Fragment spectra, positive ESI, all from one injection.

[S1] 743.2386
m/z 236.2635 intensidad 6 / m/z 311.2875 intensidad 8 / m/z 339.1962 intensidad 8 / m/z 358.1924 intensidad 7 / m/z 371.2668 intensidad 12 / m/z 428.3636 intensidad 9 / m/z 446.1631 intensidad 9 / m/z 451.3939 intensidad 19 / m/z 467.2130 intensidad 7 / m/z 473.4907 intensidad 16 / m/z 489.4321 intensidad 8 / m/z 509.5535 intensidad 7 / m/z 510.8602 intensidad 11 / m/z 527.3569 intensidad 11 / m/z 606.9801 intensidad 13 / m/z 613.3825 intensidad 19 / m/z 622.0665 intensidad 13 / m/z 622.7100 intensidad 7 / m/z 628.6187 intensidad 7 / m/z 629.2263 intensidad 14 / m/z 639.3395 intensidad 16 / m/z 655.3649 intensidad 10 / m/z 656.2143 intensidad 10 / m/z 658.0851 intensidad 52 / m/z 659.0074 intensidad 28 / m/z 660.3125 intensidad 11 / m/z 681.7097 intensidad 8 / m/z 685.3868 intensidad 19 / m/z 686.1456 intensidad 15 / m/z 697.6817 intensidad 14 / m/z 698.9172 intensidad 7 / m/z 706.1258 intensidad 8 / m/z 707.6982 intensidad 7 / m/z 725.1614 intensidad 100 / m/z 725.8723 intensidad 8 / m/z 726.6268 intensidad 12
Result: Ion formula probably C33H43O19+. Some main peaks are unassigned, so the spectrum may be mixed. RT 12.1 min.

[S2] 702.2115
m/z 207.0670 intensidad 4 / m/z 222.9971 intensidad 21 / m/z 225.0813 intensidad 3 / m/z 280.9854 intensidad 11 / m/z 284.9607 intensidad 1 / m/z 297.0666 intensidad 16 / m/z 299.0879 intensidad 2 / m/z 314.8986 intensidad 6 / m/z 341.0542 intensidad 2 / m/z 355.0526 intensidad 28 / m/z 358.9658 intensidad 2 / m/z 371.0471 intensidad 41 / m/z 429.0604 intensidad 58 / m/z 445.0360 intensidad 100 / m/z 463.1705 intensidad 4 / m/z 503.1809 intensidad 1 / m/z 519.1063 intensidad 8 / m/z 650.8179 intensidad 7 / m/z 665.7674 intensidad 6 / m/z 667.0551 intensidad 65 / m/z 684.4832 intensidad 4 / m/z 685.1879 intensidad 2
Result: Likely siloxane background ion. A better scan would help confirm this. Estimated probability 0.93. RT 11.9 min.

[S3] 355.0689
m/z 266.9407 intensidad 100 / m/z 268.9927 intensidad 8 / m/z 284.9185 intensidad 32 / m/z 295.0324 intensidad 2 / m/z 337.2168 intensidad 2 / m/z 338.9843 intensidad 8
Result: Likely siloxane background ion. A better scan would help confirm this. Estimated probability 0.93. RT 13.0 min.

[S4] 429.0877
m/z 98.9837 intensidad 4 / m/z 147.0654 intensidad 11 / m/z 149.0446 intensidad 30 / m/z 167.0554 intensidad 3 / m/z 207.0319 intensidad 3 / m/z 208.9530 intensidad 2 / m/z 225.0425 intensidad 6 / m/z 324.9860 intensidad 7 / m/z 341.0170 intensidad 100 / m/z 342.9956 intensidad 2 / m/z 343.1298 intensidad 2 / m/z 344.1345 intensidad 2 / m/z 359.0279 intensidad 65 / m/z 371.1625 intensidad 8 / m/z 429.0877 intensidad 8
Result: Likely siloxane background ion. Estimated probability 0.95. RT 12.5 min.

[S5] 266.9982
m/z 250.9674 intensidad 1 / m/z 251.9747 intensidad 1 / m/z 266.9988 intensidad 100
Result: Likely inorganic or metal-containing ion. A better scan would help confirm this. Estimated probability 0.74. RT 11.9 min.

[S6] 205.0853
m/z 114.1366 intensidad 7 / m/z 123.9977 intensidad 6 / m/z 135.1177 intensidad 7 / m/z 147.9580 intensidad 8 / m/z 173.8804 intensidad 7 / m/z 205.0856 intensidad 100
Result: Ion formula probably C12H13O3+. A better scan would help confirm this. RT 13.1 min.

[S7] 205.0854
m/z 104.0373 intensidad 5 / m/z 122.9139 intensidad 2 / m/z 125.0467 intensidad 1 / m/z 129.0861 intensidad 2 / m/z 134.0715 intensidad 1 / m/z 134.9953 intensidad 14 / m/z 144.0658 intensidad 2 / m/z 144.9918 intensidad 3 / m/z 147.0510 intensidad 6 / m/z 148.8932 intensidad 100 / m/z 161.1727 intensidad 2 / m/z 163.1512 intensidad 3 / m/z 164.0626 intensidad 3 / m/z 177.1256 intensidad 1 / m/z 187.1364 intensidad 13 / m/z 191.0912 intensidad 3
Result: Ion formula probably C12H13O3+. A better scan would help confirm this. Some main peaks are unassigned, so the spectrum may be mixed. RT 12.6 min.

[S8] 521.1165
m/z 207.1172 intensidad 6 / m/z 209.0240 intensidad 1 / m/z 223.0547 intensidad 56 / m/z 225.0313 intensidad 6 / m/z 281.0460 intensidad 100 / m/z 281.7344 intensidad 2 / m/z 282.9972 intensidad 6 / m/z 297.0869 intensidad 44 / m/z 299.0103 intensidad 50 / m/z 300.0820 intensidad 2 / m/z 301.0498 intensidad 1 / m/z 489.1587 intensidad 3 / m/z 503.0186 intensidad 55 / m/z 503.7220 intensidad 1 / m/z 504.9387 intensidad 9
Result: Likely siloxane background ion. A better scan would help confirm this. Estimated probability 0.93. RT 12.2 min.

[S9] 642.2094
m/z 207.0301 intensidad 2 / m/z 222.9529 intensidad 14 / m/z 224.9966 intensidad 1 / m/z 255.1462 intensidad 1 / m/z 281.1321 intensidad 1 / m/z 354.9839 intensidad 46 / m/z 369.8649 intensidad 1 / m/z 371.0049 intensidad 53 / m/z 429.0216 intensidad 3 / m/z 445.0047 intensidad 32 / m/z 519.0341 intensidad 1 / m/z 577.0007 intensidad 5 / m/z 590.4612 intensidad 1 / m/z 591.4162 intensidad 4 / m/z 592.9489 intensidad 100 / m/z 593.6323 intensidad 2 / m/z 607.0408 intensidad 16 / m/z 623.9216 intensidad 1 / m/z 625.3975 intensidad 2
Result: Likely siloxane background ion. A better scan would help confirm this. Estimated probability 0.93. RT 13.0 min.

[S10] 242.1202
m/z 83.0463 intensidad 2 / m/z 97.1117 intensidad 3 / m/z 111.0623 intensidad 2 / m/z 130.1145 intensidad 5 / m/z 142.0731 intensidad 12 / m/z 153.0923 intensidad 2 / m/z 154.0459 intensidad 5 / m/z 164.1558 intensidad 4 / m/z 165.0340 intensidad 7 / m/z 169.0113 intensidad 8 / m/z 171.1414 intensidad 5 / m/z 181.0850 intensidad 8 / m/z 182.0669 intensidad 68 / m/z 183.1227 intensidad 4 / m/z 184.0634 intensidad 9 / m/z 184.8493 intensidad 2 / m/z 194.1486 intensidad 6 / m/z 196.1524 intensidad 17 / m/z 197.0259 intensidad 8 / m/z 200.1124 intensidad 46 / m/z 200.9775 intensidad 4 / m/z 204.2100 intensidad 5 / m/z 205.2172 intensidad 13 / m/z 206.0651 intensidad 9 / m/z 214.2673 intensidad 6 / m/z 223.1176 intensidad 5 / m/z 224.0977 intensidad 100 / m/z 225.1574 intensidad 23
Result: Ion formula probably C12H20NO2S+. A better scan would help confirm this. Some main peaks are unassigned, so the spectrum may be mixed. RT 12.5 min.

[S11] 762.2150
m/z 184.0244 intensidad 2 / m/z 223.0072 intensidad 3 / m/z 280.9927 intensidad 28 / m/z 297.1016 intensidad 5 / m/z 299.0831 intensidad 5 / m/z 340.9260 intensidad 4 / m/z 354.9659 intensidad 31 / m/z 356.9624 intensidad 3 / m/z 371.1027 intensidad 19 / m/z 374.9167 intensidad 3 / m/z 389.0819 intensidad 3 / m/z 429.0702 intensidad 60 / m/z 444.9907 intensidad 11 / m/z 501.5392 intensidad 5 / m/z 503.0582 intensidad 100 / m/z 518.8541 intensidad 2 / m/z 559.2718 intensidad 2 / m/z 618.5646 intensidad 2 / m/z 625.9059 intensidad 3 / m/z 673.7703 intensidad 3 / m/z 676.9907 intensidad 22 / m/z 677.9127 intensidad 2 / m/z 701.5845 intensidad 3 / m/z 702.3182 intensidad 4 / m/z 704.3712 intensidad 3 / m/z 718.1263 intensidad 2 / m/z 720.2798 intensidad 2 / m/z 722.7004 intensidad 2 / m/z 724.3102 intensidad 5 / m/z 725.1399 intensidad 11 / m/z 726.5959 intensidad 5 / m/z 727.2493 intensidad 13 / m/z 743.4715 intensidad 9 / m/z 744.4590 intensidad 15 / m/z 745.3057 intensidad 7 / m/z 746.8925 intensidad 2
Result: Likely siloxane background ion. A better scan would help confirm this. Estimated probability 0.93. RT 13.3 min.

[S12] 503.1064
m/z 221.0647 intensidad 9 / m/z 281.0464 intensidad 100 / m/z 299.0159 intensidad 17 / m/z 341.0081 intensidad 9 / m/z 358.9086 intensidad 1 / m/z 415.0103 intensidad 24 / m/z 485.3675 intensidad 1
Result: Likely siloxane background ion. A better scan would help confirm this. Estimated probability 0.93. RT 12.2 min.

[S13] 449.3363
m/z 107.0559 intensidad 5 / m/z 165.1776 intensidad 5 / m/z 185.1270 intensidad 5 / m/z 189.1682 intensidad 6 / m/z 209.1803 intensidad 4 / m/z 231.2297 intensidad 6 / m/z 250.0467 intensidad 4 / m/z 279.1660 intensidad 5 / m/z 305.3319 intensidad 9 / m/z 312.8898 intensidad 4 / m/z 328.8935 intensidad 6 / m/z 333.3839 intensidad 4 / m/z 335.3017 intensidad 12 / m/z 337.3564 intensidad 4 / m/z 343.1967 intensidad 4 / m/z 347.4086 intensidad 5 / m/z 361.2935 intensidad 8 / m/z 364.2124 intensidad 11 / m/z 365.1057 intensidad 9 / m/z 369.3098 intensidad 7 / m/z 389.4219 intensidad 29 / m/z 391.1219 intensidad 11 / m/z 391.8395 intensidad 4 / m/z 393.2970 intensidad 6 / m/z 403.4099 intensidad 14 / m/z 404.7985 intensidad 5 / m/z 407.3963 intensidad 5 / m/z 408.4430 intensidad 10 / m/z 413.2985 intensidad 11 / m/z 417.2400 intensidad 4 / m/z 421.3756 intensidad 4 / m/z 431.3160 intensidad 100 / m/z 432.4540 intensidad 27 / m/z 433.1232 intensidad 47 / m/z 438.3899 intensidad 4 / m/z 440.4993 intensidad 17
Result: Ion formula probably C26H45N2O4+. A better scan would help confirm this. Some main peaks are unassigned, so the spectrum may be mixed. RT 12.5 min.

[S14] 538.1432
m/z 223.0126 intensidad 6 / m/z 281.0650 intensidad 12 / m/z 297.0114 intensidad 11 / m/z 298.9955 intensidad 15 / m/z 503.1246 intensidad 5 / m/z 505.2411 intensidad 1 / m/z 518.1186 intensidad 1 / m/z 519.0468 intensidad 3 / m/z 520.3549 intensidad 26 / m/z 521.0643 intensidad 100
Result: Likely siloxane background ion. A better scan would help confirm this. Estimated probability 0.93. RT 11.9 min.

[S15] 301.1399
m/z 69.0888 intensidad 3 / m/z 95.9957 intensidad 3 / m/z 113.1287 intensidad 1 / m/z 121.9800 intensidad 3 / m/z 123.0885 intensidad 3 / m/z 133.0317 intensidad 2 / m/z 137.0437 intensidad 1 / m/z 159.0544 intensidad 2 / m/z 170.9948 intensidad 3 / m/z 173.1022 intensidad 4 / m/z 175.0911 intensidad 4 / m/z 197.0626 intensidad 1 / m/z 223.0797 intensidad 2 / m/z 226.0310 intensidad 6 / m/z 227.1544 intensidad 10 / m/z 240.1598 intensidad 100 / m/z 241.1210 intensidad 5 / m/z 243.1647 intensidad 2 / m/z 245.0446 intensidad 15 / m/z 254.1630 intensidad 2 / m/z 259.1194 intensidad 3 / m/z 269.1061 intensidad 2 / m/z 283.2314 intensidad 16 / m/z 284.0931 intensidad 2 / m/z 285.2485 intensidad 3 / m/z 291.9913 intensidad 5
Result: Ion formula probably C16H22NaO4+. A better scan would help confirm this. RT 12.3 min.

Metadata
Acquired on: LTQ Velos ETD
Study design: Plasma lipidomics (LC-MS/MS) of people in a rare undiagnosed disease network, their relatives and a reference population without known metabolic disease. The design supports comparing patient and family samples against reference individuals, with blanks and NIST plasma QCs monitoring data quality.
Method: LC-MS/MS lipidomics positive mode
Run type: blank
Title: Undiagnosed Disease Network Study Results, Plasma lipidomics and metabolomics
